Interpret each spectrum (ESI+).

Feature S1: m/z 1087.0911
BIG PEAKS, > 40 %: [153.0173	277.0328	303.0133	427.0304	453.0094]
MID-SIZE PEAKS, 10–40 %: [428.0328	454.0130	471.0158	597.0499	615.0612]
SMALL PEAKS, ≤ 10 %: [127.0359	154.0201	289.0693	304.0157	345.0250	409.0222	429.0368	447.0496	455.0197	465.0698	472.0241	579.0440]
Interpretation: Likely formula C48H30O30 ([M+H]+, ion C48H31O30+). Class: Tannins. RT 233 s.
Peaks:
- m/z 153.0173 C7H5O4+
- m/z 277.0328 C13H9O7+
- m/z 289.0693 C15H13O6+
- m/z 345.0250 C16H9O9+
- m/z 409.0222 C13H13O15+
- m/z 471.0158 C21H11O13+

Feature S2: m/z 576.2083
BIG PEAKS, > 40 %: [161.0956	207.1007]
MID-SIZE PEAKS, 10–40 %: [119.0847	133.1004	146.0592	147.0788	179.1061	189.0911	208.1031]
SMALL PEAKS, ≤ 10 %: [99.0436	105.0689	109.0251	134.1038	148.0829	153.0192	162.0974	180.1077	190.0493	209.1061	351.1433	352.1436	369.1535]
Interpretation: Ion formula probably C28H34NO12+. RT 272 s.
Peaks:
- m/z 99.0436 C5H7O2+
- m/z 119.0847 C9H11+
- m/z 133.1004 C10H13+
- m/z 146.0592 C9H8NO+
- m/z 147.0788 C10H11O+
- m/z 161.0956 C11H13O+
- m/z 179.1061 C11H15O2+
- m/z 189.0911 C12H13O2+
- m/z 190.0493 C10H8NO3+
- m/z 207.1007 C12H15O3+
- m/z 351.1433 C18H23O7+
- m/z 369.1535 C18H25O8+
Chance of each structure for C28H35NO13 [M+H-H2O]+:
- CC(=CC=CCC(C)C(O)CC(=O)O)C(=O)OCC1OC(OC2(C(=O)O)CC(=O)Nc3ccccc32)C(O)C(O)C1O (0.30)
- something else (0.70)

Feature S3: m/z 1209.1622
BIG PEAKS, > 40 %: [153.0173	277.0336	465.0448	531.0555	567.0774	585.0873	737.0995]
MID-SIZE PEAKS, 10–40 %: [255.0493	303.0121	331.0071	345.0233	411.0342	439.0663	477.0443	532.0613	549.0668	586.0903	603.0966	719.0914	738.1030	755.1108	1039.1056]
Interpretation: Likely formula C56H40O31 ([M+H]+, ion C56H41O31+). Class: Tannins. RT 169 s.
Peaks:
- m/z 153.0173 C7H5O4+
- m/z 255.0493 C11H11O7+
- m/z 277.0336 C13H9O7+
- m/z 345.0233 C16H9O9+
- m/z 411.0342 C20H11O10+
- m/z 439.0663 C22H15O10+
- m/z 465.0448 C23H13O11+
- m/z 477.0443 C24H13O11+
- m/z 1039.1056 C48H31O27+
Chance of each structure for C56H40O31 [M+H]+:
- Stenophyllanin A, O=C(OC1COC(=O)c2cc(O)c(O)c(O)c2-c2c(cc(O)c(O)c2O)C(=O)OC1C1OC(=O)c2cc(O)c(O)c(O)c2-c2c(O)c(O)c(O)c3c2C(=O)OC1C3c1c(O)cc(O)c2c1OC(c1ccc(O)c(O)c1)C(O)C2)c1cc(O)c(O)c(O)c1 (0.40)
- O=C(OC1COC(=O)c2cc(O)c(O)c(O)c2-c2c(cc(O)c(O)c2O)C(=O)OC1C1OC(=O)c2cc(O)c(O)c(O)c2-c2c(O)c(O)c(O)c3c2C(=O)OC1C3c1c(O)cc2c(c1O)CC(O)C(c1ccc(O)c(O)c1)O2)c1cc(O)c(O)c(O)c1 (0.19)
- something else (0.41)

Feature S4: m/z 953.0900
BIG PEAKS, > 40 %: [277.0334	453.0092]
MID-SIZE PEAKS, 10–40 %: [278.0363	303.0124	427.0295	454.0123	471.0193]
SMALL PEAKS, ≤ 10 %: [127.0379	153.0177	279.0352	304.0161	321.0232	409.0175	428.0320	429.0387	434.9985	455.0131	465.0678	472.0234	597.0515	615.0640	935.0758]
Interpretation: [M+H]+ of C41H28O27; a weak lead is O=C(O)c1cc(O)c(O)c(O)c1Oc1cc2c(c(O)c1O)-c1c(cc(O)c(O)c1O)C(=O)OCC1OC(O)C3OC(=O)c4cc(O)c(O)c(O)c4-c4c(cc(O)c(O)c4O)C(=O)OC3C1OC2=O or something close to it. Class: Tannins. RT 189 s.
Peaks:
- m/z 277.0334 C13H9O7+
- m/z 321.0232 C14H9O9+
- m/z 427.0295 C20H11O11+
- m/z 471.0193 C21H11O13+

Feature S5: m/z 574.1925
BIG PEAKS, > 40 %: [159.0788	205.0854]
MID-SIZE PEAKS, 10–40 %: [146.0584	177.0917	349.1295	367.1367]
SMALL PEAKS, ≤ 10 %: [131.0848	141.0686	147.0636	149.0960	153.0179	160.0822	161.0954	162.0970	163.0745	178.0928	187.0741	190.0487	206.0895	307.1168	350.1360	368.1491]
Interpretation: Fragments with one fitting formula: 149.0960 C10H13O+, 131.0848 C10H11+. RT 261 s.

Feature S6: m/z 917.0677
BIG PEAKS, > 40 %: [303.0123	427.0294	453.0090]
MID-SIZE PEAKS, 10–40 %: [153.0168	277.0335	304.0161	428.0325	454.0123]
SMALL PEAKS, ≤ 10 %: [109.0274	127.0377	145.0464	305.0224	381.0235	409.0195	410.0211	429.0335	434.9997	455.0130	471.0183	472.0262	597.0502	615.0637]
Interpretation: Likely formula C41H26O26 ([M+H-H2O]+, ion C41H25O25+). Class: Tannins. RT 238 s.
Peaks:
- m/z 153.0168 C7H5O4+
- m/z 277.0335 C13H9O7+
- m/z 427.0294 C20H11O11+
- m/z 471.0183 C21H11O13+
Chance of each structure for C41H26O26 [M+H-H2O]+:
- Alnusiin, O=C1OCC2OC(O)C3OC(=O)c4cc(O)c(O)c(O)c4-c4c(cc(O)c(O)c4O)C(=O)OC3C2OC(=O)c2cc(O)c(O)c3oc(=O)c4cc(O)c(c(O)c4c23)Oc2c1cc(O)c(O)c2O (0.07)
- O=C1Oc2cc3c(c(O)c2O)-c2c(cc(O)c(O)c2O)C(=O)OC2C(O)OC4COC(=O)c5cc(c(O)c(O)c5-c5c(cc(O)c(O)c5O)C(=O)OC4C2OC3=O)Oc2c1cc(O)c(O)c2O (0.04)
- something else (0.89)

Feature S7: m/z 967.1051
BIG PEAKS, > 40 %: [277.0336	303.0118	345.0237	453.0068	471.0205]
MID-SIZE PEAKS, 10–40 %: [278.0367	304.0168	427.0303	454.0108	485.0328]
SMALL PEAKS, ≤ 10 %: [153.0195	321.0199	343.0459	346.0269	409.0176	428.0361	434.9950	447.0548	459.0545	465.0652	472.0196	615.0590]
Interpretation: Ion formula probably C42H31O27+. Class: Tannins. RT 200 s.
Peaks:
- m/z 277.0336 C13H9O7+
- m/z 345.0237 C16H9O9+
- m/z 447.0548 C20H15O12+
- m/z 459.0545 C21H15O12+
- m/z 485.0328 C22H13O13+
- m/z 615.0590 C27H19O17+

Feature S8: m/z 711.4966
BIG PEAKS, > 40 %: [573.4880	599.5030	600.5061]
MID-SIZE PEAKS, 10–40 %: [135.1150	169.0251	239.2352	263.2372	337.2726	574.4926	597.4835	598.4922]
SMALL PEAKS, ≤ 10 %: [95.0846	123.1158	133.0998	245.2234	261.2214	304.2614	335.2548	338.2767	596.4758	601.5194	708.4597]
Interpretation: Likely formula C40H71O8P ([M+H]+, ion C40H72O8P+). Class: Glycerophospholipids. RT 487 s.
Peaks:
- m/z 95.0846 C7H11+
- m/z 123.1158 C9H15+
- m/z 133.0998 C10H13+
- m/z 135.1150 C10H15+
- m/z 169.0251 C4H10O5P+
- m/z 239.2352 C16H31O+
- m/z 245.2234 C18H29+
- m/z 261.2214 C18H29O+
- m/z 263.2372 C18H31O+
- m/z 335.2548 C21H35O3+
- m/z 337.2726 C21H37O3+
- m/z 573.4880 C37H65O4+
- m/z 598.4922 C39H66O4+•
- m/z 599.5030 C39H67O4+
- m/z 601.5194 C39H69O4+
Chance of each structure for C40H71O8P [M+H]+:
- CCCCCC=CCC=CCCCCCCCC(=O)OCC(COP(=O)(O)OC)OC(=O)CCCCCCCC=CCC=CCCCCC (0.30)
- CCC=CCC=CCC=CCCCCCCCCCC(=O)OC(COC(=O)CCCCCCCC=CCCCCCC)COP(=O)(O)OC (0.08)
- something else (0.62)

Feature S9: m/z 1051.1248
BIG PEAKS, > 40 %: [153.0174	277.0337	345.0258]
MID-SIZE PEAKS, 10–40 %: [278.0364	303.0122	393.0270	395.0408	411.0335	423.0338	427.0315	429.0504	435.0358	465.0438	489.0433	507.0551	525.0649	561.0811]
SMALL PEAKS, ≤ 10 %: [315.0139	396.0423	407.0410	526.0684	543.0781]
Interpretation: Ion formula probably C46H35O29+. RT 163 s.
Peaks:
- m/z 153.0174 C7H5O4+
- m/z 277.0337 C13H9O7+
- m/z 345.0258 C9H13O14+
- m/z 393.0270 C13H13O14+
- m/z 407.0410 C14H15O14+
- m/z 411.0335 C20H11O10+
- m/z 423.0338 C21H11O10+
- m/z 427.0315 C13H15O16+
- m/z 465.0438 C23H13O11+
- m/z 489.0433 C25H13O11+
- m/z 507.0551 C25H15O12+

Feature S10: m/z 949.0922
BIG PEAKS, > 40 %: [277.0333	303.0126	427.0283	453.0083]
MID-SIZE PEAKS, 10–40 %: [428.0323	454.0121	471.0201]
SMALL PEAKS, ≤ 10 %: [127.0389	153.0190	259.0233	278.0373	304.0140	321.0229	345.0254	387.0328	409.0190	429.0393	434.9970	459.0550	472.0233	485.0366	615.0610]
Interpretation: Ion formula probably C42H29O26+. RT 200 s.
Peaks:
- m/z 277.0333 C13H9O7+
- m/z 321.0229 C14H9O9+
- m/z 387.0328 C18H11O10+
- m/z 427.0283 C20H11O11+
- m/z 459.0550 C21H15O12+

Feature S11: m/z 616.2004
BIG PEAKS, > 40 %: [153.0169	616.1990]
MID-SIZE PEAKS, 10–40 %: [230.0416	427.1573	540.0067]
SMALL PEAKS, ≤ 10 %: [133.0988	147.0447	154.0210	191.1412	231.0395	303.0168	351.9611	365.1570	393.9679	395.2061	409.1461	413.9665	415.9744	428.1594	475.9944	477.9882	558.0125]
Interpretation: Likely formula C28H35NO13 ([M+Na]+, ion C28H35NNaO13+). A better scan would help confirm this. RT 243 s.
Peaks:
- m/z 153.0169 C7H5O4+
- m/z 191.1412 C13H19O+
- m/z 230.0416 C10H9NNaO4+
- m/z 231.0395 C14H8NaO2+
- m/z 395.2061 C21H31O7+
- m/z 616.1990 C28H35NNaO13+ precursor
Chance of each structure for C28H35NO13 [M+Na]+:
- CC(=CC=CCC(C)C(O)CC(=O)O)C(=O)OCC1OC(OC2(C(=O)O)CC(=O)Nc3ccccc32)C(O)C(O)C1O (0.36)
- something else (0.64)

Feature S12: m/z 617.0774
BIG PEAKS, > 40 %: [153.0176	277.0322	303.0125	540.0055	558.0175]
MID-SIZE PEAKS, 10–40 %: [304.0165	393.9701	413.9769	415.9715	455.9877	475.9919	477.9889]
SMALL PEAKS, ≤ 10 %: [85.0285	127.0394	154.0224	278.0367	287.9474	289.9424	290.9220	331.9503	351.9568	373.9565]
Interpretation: Ion formula probably C27H21O17+. Much of the strong signal is not assigned to this ion. RT 158 s.

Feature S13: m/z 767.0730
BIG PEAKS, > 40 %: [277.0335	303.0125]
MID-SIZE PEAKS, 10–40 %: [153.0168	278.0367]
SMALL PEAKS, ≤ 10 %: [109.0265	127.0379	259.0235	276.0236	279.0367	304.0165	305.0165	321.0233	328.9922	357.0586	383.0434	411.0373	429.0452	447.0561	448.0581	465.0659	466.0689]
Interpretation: Ion formula probably C34H23O21+. Class: Tannins. RT 209 s.
Peaks:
- m/z 153.0168 C7H5O4+
- m/z 277.0335 C13H9O7+
Chance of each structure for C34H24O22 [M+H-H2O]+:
- Pedunculagin, O=C1OCC2OC(O)C3OC(=O)c4cc(O)c(O)c(O)c4-c4c(cc(O)c(O)c4O)C(=O)OC3C2OC(=O)c2cc(O)c(O)c(O)c2-c2c1cc(O)c(O)c2O (0.25)
- something else (0.75)

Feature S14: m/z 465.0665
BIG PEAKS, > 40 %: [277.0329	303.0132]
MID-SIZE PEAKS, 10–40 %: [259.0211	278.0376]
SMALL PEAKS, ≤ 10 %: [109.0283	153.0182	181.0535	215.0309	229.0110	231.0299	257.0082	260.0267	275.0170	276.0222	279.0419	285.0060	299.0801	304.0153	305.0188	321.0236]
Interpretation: Likely formula C20H16O13 ([M+H]+, ion C20H17O13+). Class: Tannins. RT 156 s.
Peaks:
- m/z 259.0211 C13H7O6+
- m/z 275.0170 C13H7O7+
- m/z 277.0329 C13H9O7+

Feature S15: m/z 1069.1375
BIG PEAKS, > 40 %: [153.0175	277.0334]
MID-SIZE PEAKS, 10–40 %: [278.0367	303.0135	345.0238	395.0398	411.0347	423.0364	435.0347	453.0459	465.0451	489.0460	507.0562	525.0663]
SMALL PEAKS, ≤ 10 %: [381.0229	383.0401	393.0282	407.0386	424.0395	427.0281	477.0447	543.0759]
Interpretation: Likely formula C46H36O30 ([M+H]+, ion C46H37O30+). RT 160 s.
Peaks:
- m/z 153.0175 C7H5O4+
- m/z 277.0334 C13H9O7+
- m/z 345.0238 C16H9O9+
- m/z 383.0401 C19H11O9+
- m/z 393.0282 C13H13O14+
- m/z 395.0398 C20H11O9+
- m/z 407.0386 C21H11O9+
- m/z 411.0347 C20H11O10+
- m/z 423.0364 C14H15O15+
- m/z 427.0281 C20H11O11+
- m/z 465.0451 C23H13O11+
- m/z 477.0447 C24H13O11+

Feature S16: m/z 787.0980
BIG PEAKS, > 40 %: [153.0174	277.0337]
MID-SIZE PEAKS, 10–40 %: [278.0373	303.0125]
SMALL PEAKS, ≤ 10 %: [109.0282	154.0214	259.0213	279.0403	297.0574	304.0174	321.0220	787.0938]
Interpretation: Likely formula C34H26O22 ([M+H]+, ion C34H27O22+). Class: Tannins. RT 230 s.
Peaks:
- m/z 153.0174 C7H5O4+
- m/z 277.0337 C13H9O7+
- m/z 787.0938 C34H27O22+ precursor
Chance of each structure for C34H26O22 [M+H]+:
- Tellimagrandin I, O=C(OC1C(O)OC2COC(=O)c3cc(O)c(O)c(O)c3-c3c(cc(O)c(O)c3O)C(=O)OC2C1OC(=O)c1cc(O)c(O)c(O)c1)c1cc(O)c(O)c(O)c1 (0.11)
- O=C(OCC1OC(OC(=O)c2cc(O)c(O)c(O)c2)C(O)C2OC(=O)c3cc(O)c(O)c(O)c3-c3c(cc(O)c(O)c3O)C(=O)OC12)c1cc(O)c(O)c(O)c1 (0.04)
- something else (0.85)

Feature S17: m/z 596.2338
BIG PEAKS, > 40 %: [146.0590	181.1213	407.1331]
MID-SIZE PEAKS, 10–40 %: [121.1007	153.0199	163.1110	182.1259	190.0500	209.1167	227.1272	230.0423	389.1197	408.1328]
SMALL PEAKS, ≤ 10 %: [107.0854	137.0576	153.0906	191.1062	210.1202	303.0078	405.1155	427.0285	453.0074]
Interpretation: Fragments with one fitting formula: 121.1007 C9H13+, 107.0854 C8H11+. RT 260 s.

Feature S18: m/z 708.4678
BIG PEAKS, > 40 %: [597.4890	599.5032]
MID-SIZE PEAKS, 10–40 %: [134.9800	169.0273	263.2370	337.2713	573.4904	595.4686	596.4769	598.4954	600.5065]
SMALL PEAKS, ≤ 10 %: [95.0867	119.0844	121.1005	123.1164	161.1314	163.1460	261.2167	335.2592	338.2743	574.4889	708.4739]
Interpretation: Fragments with one fitting formula: 123.1164 C9H15+, 121.1005 C9H13+. RT 524 s.

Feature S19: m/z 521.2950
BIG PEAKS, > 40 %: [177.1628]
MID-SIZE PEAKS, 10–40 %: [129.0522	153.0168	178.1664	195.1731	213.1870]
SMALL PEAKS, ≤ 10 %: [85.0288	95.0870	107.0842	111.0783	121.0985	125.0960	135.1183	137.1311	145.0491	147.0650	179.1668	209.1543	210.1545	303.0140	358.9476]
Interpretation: Ion formula probably C25H45O11+. RT 235 s.
Peaks:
- m/z 85.0288 C4H5O2+
- m/z 107.0842 C8H11+
- m/z 125.0960 C8H13O+
- m/z 137.1311 C10H17+
- m/z 145.0491 C6H9O4+
- m/z 147.0650 C6H11O4+
- m/z 153.0168 C7H5O4+
- m/z 177.1628 C13H21+
- m/z 195.1731 C13H23O+

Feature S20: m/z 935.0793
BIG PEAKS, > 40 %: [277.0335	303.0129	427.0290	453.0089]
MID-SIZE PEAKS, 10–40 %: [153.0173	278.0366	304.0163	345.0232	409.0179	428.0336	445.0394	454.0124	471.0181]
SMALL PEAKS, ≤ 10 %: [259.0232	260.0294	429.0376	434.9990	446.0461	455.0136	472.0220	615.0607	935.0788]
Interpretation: [M+H]+ of C41H26O26; a weak lead is O=C1Oc2cc3c(c(O)c2O)-c2c(cc(O)c(O)c2O)C(=O)OC2C(O)OC4COC(=O)c5cc(c(O)c(O)c5-c5c(cc(O)c(O)c5O)C(=O)OC4C2OC3=O)Oc2c1cc(O)c(O)c2O or something close to it. Class: Tannins. RT 188 s.
Peaks:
- m/z 153.0173 C7H5O4+
- m/z 259.0232 C13H7O6+
- m/z 277.0335 C13H9O7+
- m/z 345.0232 C16H9O9+
- m/z 427.0290 C20H11O11+
- m/z 445.0394 C20H13O12+
- m/z 471.0181 C21H11O13+
- m/z 935.0788 C41H27O26+ precursor

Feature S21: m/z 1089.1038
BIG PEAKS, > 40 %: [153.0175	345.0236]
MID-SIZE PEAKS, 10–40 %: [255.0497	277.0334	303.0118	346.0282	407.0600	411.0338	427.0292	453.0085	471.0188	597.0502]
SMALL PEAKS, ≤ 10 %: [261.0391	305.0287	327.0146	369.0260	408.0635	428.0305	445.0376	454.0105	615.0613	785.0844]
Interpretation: Likely formula C48H32O30 ([M+H]+, ion C48H33O30+). Class: Tannins. RT 212 s.
Peaks:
- m/z 153.0175 C7H5O4+
- m/z 255.0497 C11H11O7+
- m/z 261.0391 C13H9O6+
- m/z 277.0334 C13H9O7+
- m/z 305.0287 C14H9O8+
- m/z 345.0236 C16H9O9+
- m/z 369.0260 C11H13O14+
- m/z 407.0600 C18H15O11+
- m/z 411.0338 C20H11O10+
- m/z 427.0292 C20H11O11+
- m/z 445.0376 C20H13O12+
- m/z 471.0188 C21H11O13+

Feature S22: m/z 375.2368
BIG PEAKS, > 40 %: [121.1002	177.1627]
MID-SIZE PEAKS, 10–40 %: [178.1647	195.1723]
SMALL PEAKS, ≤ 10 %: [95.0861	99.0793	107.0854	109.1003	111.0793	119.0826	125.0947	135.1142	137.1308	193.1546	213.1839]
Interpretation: [M+H]+ of C19H34O7; a weak lead is Tsangane L 3-glucoside, CC1=C(CCC(C)O)C(C)(C)CC(OC2OC(CO)C(O)C(O)C2O)C1 or something close to it. Class: Prenol lipids. RT 215 s.
Peaks:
- m/z 95.0861 C7H11+
- m/z 99.0793 C6H11O+
- m/z 107.0854 C8H11+
- m/z 111.0793 C7H11O+
- m/z 121.1002 C9H13+
- m/z 125.0947 C8H13O+
- m/z 137.1308 C10H17+
- m/z 177.1627 C13H21+
- m/z 195.1723 C13H23O+
- m/z 213.1839 C13H25O2+
Chance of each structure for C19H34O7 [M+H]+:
- Tsangane L 3-glucoside, CC1=C(CCC(C)O)C(C)(C)CC(OC2OC(CO)C(O)C(O)C2O)C1 (0.34)
- CC1=C(CCC(C)OC2OC(CO)C(O)C(O)C2O)C(C)(C)CC(O)C1 (0.12)
- something else (0.54)

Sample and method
Source given for the study: food metagenome
Acquired on: maXis
Study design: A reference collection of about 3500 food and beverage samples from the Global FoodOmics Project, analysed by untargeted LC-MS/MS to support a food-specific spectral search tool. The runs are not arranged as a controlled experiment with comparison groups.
Sample: material: food and beverage; method: C18 RP-UHPLC, Bruker maXis Impact Q-TOF, positive mode LC-MS/MS; extract: ethanol
Project: Global Foodomics dataset 3500
Keywords: food
MassIVE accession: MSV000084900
